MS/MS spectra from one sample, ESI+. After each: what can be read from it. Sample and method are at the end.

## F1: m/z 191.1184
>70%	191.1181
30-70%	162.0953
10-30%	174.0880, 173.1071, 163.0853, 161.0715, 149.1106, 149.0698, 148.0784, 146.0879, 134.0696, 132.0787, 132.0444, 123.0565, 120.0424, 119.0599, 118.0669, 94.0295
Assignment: Precursor loses H2O to 173.1071, C3H9N to 132.0444, C5H8 to 123.0565. Main product ions: 161.0715 C9H9N2O+, 149.0698 C8H9N2O+, 132.0444 C8H6NO+. Ion formula probably C11H15N2O+. Much of the strong signal is not assigned to this ion. Eluted at 202 s.

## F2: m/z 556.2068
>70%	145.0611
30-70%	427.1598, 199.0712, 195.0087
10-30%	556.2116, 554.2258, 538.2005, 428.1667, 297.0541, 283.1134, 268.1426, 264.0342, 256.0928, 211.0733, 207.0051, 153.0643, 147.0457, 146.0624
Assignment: Fragment formulas: 428.1667 C23H26NO7+, 268.1426 C16H18N3O+, 256.0928 C10H14N3O5+, 199.0712 C8H11N2O4+, 145.0611 C5H9N2O3+. Ion formula probably C31H30N3O7+. Eluted at 202 s.

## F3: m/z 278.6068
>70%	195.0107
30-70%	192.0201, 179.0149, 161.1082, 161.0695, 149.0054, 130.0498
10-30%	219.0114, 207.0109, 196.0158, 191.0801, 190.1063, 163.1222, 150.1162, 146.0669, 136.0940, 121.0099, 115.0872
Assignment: Unassigned. Eluted at 203 s.

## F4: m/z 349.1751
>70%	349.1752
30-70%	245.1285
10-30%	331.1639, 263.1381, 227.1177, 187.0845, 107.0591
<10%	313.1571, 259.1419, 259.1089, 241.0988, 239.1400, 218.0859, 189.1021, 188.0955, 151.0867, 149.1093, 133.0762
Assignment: Precursor loses H2O to 331.1639. Assigned ions: 331.1639 C18H23N2O4+, 263.1381 C14H19N2O3+, 245.1285 C14H17N2O2+, 227.1177 C14H15N2O+, 151.0867 C8H11N2O+, 107.0591 C6H7N2+. Ion formula probably C18H25N2O5+. Eluted at 203 s.

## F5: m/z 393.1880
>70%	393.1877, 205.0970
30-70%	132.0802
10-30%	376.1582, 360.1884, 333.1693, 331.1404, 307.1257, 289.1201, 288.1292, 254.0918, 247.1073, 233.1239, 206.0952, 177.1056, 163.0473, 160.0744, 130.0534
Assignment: Fragments with one fitting formula: 132.0802 C9H10N+. Eluted at 204 s.

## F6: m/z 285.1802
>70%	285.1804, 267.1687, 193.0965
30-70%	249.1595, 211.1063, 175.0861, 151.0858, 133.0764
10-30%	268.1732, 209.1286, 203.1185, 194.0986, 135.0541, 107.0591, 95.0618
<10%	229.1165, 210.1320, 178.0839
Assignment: Precursor loses H2O to 267.1687, 2 H2O to 249.1595, C4H8 to 229.1165. Fragment formulas: 267.1687 C14H23N2O3+, 211.1063 C10H15N2O3+, 151.0858 C8H11N2O+, 133.0764 C8H9N2+. Ion formula probably C14H25N2O4+. Eluted at 204 s.

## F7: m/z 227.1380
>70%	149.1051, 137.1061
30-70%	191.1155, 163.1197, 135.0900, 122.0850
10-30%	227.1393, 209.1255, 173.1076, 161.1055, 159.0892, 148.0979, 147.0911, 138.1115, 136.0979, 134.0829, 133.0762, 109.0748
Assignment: Precursor loses 2 H2O to 191.1155. Eluted at 205 s.

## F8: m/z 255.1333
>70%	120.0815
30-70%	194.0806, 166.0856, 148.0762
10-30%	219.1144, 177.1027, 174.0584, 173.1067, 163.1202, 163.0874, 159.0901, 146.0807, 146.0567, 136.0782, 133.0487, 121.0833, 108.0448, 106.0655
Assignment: Main product ions: 194.0806 C10H12NO3+, 166.0856 C9H12NO2+, 148.0762 C9H10NO+, 120.0815 C8H10N+. Ion formula probably C12H19N2O4+. Eluted at 205 s.

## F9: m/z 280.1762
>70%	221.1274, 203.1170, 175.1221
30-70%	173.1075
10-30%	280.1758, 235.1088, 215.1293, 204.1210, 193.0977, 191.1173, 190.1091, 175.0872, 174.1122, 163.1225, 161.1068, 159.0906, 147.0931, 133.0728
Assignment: Fragments with one fitting formula: 163.1225 C10H15N2+, 161.1068 C10H13N2+, 159.0906 C10H11N2+. Often a marker: 159.0906 (tryptophan immonium); isomers are possible. Formula candidates: C13H22N5O2+ (69% of fragment height). Eluted at 207 s.

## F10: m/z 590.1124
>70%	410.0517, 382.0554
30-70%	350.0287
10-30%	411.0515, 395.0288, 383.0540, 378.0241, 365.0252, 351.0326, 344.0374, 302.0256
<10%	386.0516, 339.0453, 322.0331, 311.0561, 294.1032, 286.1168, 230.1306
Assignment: Formula candidates: C18H30N3O15P2+ (100% of fragment height). Eluted at 208 s.

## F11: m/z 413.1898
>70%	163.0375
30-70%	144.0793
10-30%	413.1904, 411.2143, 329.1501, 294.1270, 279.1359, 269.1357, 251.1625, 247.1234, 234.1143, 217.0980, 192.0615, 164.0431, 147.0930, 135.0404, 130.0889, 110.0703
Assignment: Fragments with one fitting formula: 110.0703 C5H8N3+. Eluted at 209 s.

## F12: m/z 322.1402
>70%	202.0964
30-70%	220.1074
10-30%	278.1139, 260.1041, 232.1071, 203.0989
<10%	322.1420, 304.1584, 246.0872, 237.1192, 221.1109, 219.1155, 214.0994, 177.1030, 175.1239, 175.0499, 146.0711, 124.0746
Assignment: Main product ions: 220.1074 C11H14N3O2+, 202.0964 C11H12N3O+. Ion formula probably C15H20N3O5+. Eluted at 211 s.

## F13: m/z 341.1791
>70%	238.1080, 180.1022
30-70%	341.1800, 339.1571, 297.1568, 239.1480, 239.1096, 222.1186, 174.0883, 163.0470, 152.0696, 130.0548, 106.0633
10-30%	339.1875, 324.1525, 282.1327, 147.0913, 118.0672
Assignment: Precursor loses NH3 to 324.1525. Fragments with one fitting formula: 147.0913 C9H11N2+. Eluted at 212 s.

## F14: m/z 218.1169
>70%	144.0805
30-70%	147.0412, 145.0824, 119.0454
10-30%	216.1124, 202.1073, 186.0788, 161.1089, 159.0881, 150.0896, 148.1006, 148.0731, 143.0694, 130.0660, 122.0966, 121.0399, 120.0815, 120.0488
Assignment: Peaks explained: 144.0805 C10H10N+, 122.0966 C8H12N+, 120.0815 C8H10N+. Ion C13H16NO2+, likely [M+H]+ of C13H15NO2; structure open. Much of the strong signal is not assigned to this ion. Eluted at 213 s.

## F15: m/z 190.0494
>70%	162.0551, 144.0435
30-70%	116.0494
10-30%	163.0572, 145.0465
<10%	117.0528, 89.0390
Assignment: Precursor loses CO to 162.0551, CH2O2 to 144.0435, C2H2O3 to 116.0494. Main product ions: 162.0551 C9H8NO2+, 144.0435 C9H6NO+, 116.0494 C8H6N+. [M+H]+ of C10H7NO3, probably Kynurenic acid, O=C(O)c1cc(=O)c2ccccc2[nH]1. Class: Quinolines and derivatives. Eluted at 215 s.
Chance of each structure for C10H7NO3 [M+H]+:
Kynurenic acid, O=C(O)c1cc(=O)c2ccccc2[nH]1, p=77%
8-hydroxy-2-quinolinecarboxylic acid, O=C(O)c1ccc2cccc(O)c2n1, p=5%
not listed, p=18%

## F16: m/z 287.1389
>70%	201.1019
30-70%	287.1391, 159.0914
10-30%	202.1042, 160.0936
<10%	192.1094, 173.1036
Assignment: Formula candidates: C16H19N2O3+ (49% of fragment height). The first would be C16H18N2O3 as [M+H]+. Assuming C16H19N2O3+: assigned ions: 201.1019 C12H13N2O+, 159.0914 C10H11N2+. Eluted at 216 s.

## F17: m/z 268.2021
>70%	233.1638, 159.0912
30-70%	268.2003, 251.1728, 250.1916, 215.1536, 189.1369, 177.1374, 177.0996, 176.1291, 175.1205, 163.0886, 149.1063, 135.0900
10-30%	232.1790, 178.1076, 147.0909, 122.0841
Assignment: Precursor loses H2O to 250.1916, H2O + NH3 to 233.1638, C3H9NO2 to 177.1374. Fragments with one fitting formula: 149.1063 C9H13N2+. Eluted at 216 s.

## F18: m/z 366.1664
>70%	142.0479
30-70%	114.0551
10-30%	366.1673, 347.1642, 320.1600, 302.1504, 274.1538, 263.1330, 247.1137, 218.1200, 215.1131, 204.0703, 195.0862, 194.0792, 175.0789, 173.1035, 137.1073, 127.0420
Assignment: Precursor loses CH2O2 to 320.1600, CH2O2 + H2O to 302.1504. Fragments with one fitting formula: 137.1073 C8H13N2+, 114.0551 C5H8NO2+. Eluted at 217 s.

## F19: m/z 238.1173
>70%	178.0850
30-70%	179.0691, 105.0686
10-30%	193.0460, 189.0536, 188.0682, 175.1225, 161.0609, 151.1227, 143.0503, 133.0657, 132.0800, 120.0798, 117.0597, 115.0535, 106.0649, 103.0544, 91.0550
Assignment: Fragments with one fitting formula: 151.1227 C9H15N2+, 132.0800 C9H10N+, 120.0798 C8H10N+, 106.0649 C7H8N+, 103.0544 C8H7+. Often a marker: 120.0798 (phenylalanine immonium); isomers are possible. Eluted at 218 s.

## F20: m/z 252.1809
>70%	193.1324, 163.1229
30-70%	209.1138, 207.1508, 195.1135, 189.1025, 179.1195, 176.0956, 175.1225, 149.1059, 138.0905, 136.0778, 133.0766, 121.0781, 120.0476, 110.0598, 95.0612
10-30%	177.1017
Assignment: The ion is C12H22N5O+. A better scan would help confirm this. Eluted at 218 s.

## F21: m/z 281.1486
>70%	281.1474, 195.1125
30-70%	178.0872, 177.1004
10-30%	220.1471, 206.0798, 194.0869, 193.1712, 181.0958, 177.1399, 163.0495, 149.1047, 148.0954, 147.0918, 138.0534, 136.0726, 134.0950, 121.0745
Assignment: Fragments with one fitting formula: 148.0954 C6H14NO3+. Eluted at 219 s.

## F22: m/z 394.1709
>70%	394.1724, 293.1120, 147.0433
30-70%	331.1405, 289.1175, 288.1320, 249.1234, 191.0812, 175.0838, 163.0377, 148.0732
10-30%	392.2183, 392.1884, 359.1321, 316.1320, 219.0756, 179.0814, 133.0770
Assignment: Precursor loses H2O + NH3 to 359.1321. Ion formula probably C17H24N5O6+. A better scan would help confirm this. Eluted at 221 s.

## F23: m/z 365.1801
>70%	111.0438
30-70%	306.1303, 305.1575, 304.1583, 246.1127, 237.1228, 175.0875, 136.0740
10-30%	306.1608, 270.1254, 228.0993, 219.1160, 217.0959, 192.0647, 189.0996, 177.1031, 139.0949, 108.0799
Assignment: Precursor loses C2H4O2 to 305.1575. Fragments with one fitting formula: 108.0799 C7H10N+. Eluted at 223 s.

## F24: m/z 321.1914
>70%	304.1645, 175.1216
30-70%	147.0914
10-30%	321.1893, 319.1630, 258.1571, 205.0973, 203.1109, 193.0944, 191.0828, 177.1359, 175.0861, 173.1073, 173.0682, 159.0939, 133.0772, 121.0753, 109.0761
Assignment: Precursor loses NH3 to 304.1645. Fragments with one fitting formula: 147.0914 C9H11N2+, 121.0753 C7H9N2+, 109.0761 C6H9N2+. Formula candidates: C16H25N4O3+ (58% of fragment height). The first would be C16H24N4O3 as [M+H]+. Eluted at 224 s.

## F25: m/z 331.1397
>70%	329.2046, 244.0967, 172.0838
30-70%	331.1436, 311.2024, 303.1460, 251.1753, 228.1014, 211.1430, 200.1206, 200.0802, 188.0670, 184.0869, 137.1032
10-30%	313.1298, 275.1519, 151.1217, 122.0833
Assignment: Precursor loses H2O to 313.1298. Eluted at 226 s.

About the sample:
Source: Solanum tuberosum
Mass spectrometer: maXis Impact
Preparation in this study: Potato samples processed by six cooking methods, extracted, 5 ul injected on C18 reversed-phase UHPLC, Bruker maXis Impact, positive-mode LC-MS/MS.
Sample metadata: treatment: Fries; material: potato tuber; method: C18 reversed-phase, positive polarity, maXis Impact; flesh color: Purple; strain: Purple Majesty
Project: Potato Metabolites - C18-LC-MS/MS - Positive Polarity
